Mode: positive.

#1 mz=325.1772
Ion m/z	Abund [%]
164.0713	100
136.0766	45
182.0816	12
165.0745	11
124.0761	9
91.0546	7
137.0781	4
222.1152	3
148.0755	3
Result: Best ion formula, uncertain: C16H25N2O5+. This scan alone may not settle the call. (p = 0.66). Eluted at 3.2 min.
Assigned peaks: 182.0816 = C9H12NO3+; 164.0713 = C9H10NO2+; 136.0766 = C8H10NO+; 124.0761 = C7H10NO+; 91.0546 = C7H7+

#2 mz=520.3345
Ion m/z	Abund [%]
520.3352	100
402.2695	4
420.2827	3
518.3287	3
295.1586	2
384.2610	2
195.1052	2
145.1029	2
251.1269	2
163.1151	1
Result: Formula: undetermined. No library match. Eluted at 4.4 min.

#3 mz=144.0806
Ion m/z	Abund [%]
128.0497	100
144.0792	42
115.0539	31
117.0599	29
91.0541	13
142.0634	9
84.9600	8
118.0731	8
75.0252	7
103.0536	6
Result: Composition C10H10N+; not identified further. This scan alone may not settle the call. (p = 0.98). Eluted at 1.4 min.
Assigned peaks: 144.0792 = C10H10N+ precursor; 128.0497 = C9H6N+ loss of CH4; 115.0539 = C9H7+ loss of CH3N; 103.0536 = C8H7+ loss of C2H3N; 91.0541 = C7H7+ loss of C3H3N

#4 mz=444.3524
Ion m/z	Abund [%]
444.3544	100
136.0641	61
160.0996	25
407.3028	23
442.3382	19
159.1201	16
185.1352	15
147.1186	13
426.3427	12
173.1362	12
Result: Precursor loses H2O to 426.3427. Formula: undetermined. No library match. Eluted at 4.4 min.

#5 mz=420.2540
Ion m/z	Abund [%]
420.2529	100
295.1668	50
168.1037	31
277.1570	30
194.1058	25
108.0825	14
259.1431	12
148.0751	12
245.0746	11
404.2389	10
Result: Formula: undetermined. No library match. Eluted at 3.7 min.

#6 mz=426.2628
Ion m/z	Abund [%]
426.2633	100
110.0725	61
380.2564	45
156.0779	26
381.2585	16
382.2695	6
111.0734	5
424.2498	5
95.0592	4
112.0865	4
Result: Likely formula C21H35N3O6 ([M+H]+, ion C21H36N3O6+). (p = 0.86). Eluted at 3.4 min.
Assigned peaks: 426.2633 = C21H36N3O6+ precursor; 382.2695 = C20H36N3O4+ loss of CO2; 380.2564 = C20H34N3O4+ loss of CH2O2; 156.0779 = C6H10N3O2+; 112.0865 = C5H10N3+

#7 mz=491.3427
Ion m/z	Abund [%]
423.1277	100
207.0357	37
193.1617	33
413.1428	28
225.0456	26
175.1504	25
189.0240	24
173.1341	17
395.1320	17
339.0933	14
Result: Formula: undetermined. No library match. Eluted at 3.9 min.

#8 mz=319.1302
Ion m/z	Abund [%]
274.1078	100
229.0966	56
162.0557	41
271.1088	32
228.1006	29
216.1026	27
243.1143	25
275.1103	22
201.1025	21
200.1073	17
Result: Best ion formula, uncertain: C16H19N2O5+. Another ion of the same compound would help confirm this. (p = 0.84). Eluted at 3.0 min.
Assigned peaks: 274.1078 = C15H16NO4+ loss of CH3NO; 271.1088 = C15H15N2O3+ loss of CH4O2; 243.1143 = C14H15N2O2+ loss of C2H4O3; 229.0966 = C13H13N2O2+ loss of C3H6O3; 228.1006 = C14H14NO2+ loss of C2H5NO3; 216.1026 = C13H14NO2+; 201.1025 = C12H13N2O+; 200.1073 = C13H14NO+; 162.0557 = C9H8NO2+

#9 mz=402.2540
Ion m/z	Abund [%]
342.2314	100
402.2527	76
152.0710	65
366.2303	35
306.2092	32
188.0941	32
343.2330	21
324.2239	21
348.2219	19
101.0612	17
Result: Precursor loses 3 H2O to 348.2219, C2H4O2 to 342.2314. Formula: undetermined. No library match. Eluted at 3.8 min.

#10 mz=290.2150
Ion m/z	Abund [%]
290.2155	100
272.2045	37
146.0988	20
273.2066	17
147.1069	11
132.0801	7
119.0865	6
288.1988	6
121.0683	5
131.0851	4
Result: Precursor loses H2O to 272.2045. Formula: undetermined. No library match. Eluted at 4.1 min.

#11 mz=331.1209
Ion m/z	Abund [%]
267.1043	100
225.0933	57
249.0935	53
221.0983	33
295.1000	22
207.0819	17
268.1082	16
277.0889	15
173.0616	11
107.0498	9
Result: Precursor loses 2 H2O to 295.1000, 3 H2O to 277.0889, CH2O2 + H2O to 267.1043. Fragments with one fitting formula: 107.0498 C7H7O+. Tentative formulas, best first: C16H19N4O2S+, score 0.12. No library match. Eluted at 3.7 min.

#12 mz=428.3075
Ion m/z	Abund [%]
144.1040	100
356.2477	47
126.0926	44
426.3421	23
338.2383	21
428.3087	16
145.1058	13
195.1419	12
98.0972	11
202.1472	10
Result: Fragments with one fitting formula: 126.0926 C7H12NO+, 98.0972 C6H12N+. Formula: undetermined. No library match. Eluted at 4.3 min.

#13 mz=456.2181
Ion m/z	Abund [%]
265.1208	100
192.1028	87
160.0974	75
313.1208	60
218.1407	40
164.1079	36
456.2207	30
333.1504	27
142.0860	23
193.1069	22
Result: Fragments with one fitting formula: 164.1079 C10H14NO+. Formula: undetermined. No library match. Eluted at 3.7 min.

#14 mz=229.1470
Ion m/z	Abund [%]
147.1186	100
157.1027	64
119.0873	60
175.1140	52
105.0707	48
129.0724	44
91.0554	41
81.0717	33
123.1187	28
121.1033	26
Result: Formula: undetermined. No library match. Eluted at 4.3 min.

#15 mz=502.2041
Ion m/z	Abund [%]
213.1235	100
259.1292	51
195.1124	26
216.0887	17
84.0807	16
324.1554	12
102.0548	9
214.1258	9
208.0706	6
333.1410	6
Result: Fragments with one fitting formula: 102.0548 C4H8NO2+, 84.0807 C5H10N+. Possible markers: 84.0807 (lysine or pipecolate immonium). Formula: undetermined. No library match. Eluted at 2.6 min.

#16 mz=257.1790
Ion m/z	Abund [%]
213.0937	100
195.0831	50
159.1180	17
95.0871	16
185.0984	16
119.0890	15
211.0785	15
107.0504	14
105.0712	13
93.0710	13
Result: Fragments with one fitting formula: 93.0710 C7H9+. Formula: undetermined. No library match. Eluted at 4.2 min.

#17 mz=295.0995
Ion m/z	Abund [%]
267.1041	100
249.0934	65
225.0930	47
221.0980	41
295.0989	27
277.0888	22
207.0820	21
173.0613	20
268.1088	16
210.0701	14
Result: Precursor loses H2O to 277.0888, CO to 267.1041, CH2O2 to 249.0934, C2H2O3 to 221.0980. Formula: undetermined. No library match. Eluted at 3.7 min.

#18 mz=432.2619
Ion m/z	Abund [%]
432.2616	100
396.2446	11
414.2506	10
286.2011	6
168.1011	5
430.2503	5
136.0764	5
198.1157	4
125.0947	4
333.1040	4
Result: Precursor loses H2O to 414.2506. Fragments with one fitting formula: 136.0764 C8H10NO+. Possible markers: 136.0764 (tyrosine immonium). Formula: undetermined. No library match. Eluted at 3.2 min.

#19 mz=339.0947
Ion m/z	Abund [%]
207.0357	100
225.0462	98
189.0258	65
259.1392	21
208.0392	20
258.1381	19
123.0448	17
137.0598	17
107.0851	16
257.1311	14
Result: Precursor loses SO3 to 259.1392. Fragments with one fitting formula: 123.0448 C7H7O2+, 107.0851 C8H11+. Formula: undetermined. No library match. Eluted at 3.9 min.

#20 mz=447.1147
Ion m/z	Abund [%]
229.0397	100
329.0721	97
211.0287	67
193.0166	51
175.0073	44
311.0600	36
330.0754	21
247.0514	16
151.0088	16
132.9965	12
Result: Tentative formulas, best first: C20H23N4O4S2+, score 0.14. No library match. Eluted at 3.2 min.

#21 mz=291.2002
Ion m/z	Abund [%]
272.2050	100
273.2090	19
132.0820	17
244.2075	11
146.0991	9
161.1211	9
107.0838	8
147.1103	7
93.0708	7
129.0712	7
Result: Formula: undetermined. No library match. Eluted at 4.1 min.

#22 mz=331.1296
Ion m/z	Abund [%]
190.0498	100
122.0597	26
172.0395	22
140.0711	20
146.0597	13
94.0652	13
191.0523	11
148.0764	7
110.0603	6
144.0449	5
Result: Best ion formula, uncertain: C17H19N2O5+. (p = 0.51). Eluted at 2.7 min.
Assigned peaks: 190.0498 = C10H8NO3+; 172.0395 = C10H6NO2+; 148.0764 = C9H10NO+; 146.0597 = C9H8NO+; 144.0449 = C9H6NO+; 140.0711 = C7H10NO2+; 122.0597 = C7H8NO+; 110.0603 = C6H8NO+; 94.0652 = C6H8N+

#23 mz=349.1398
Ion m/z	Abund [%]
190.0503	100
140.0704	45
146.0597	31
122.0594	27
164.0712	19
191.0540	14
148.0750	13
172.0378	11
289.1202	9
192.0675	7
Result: Best ion formula, uncertain: C17H21N2O6+. (p = 0.59). Eluted at 2.7 min.
Assigned peaks: 289.1202 = C15H17N2O4+ loss of C2H4O2; 190.0503 = C10H8NO3+; 172.0378 = C7H8O5+•; 164.0712 = C9H10NO2+; 148.0750 = C9H10NO+; 146.0597 = C9H8NO+; 140.0704 = C7H10NO2+; 122.0594 = C7H8NO+

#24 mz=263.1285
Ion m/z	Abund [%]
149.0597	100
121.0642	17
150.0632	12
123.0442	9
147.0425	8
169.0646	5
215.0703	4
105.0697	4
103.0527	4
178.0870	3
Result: Likely formula C15H18O4 ([M+H]+, ion C15H19O4+). (p = 0.87). Eluted at 2.9 min.
Assigned peaks: 169.0646 = C12H9O+ loss of C3H10O3; 149.0597 = C9H9O2+; 123.0442 = C7H7O2+; 121.0642 = C8H9O+

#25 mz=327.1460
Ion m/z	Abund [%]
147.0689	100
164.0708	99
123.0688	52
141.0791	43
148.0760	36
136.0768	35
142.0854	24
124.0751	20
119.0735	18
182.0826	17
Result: Fragments with one fitting formula: 136.0768 C8H10NO+. Possible markers: 136.0768 (tyrosine immonium). Tentative formulas, best first: C15H24N2O4P+, score 0.23. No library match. Eluted at 3.2 min.

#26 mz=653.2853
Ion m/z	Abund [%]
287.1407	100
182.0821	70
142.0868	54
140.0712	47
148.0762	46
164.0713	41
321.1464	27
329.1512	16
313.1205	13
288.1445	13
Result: Best ion formula, uncertain: C33H41N4O10+. (p = 0.52). Eluted at 3.1 min.
Assigned peaks: 329.1512 = C18H21N2O4+; 287.1407 = C16H19N2O3+; 182.0821 = C9H12NO3+; 164.0713 = C9H10NO2+; 148.0762 = C9H10NO+; 142.0868 = C7H12NO2+; 140.0712 = C7H10NO2+

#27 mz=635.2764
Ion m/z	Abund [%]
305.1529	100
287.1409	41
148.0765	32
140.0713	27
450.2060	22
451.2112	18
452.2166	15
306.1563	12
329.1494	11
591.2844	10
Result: Likely formula C33H38N4O9 ([M+H]+, ion C33H39N4O9+). This scan alone may not settle the call. (p = 0.80). Eluted at 3.5 min.
Assigned peaks: 591.2844 = C32H39N4O7+ loss of CO2; 452.2166 = C25H30N3O5+; 329.1494 = C18H21N2O4+; 305.1529 = C21H21O2+; 287.1409 = C16H19N2O3+; 148.0765 = C9H10NO+; 140.0713 = C7H10NO2+

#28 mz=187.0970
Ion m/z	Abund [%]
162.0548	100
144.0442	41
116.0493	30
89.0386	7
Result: Fragments with one fitting formula: 116.0493 C8H6N+. Formula: undetermined. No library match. Eluted at 2.0 min.

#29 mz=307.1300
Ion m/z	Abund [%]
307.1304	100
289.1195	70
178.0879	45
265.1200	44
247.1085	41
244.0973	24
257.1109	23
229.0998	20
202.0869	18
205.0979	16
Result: Likely formula C15H18N2O5 ([M+H]+, ion C15H19N2O5+). (p = 0.80). Eluted at 3.1 min.
Assigned peaks: 307.1304 = C15H19N2O5+ precursor; 289.1195 = C15H17N2O4+ loss of H2O; 265.1200 = C13H17N2O4+ loss of C2H2O; 247.1085 = C13H15N2O3+ loss of C2H4O2; 244.0973 = C14H14NO3+ loss of CH5NO2; 205.0979 = C11H13N2O2+; 202.0869 = C12H12NO2+

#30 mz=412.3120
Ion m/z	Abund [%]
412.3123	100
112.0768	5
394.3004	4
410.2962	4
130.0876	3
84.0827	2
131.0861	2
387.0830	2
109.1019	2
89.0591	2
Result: Precursor loses H2O to 394.3004. Fragments with one fitting formula: 131.0861 C10H11+, 112.0768 C6H10NO+, 109.1019 C8H13+, 89.0591 C4H9O2+. Possible markers: 89.0591 (polyethylene glycol unit). Formula: undetermined. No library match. Eluted at 4.2 min.

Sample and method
Organism: Ceratotherium simum simum
Instrument: maXis
Preparation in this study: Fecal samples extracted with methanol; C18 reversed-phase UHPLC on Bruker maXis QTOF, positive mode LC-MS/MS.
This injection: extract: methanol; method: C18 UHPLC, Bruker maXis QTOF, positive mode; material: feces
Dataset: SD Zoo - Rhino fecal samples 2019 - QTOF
Keywords: rhino, transition, fecal metabolome
Accession: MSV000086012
